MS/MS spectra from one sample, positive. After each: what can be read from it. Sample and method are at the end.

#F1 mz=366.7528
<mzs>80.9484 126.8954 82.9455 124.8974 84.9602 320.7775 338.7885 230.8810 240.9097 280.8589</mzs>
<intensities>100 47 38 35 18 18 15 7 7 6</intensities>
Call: Reads as inorganic or metal-containing ion. Confidence 0.65. Retention 52 s.

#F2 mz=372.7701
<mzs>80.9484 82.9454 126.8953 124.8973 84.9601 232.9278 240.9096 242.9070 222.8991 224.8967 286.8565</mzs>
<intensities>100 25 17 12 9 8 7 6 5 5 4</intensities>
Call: Reads as inorganic or metal-containing ion. Confidence 0.80. Retention 53 s.

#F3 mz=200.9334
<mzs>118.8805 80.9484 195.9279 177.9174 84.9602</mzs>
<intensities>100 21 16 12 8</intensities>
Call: Reads as inorganic or metal-containing ion. Confidence 0.80. Retention 53 s.

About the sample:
Source given for the study: environmental samples
Mass spectrometer: Q Exactive
Preparation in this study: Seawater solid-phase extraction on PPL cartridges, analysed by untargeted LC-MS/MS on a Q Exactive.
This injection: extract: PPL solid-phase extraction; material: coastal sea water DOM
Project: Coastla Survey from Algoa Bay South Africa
Tags: DOM, South Africa, Algoa Bay, Environmental Metabolomics, NTS
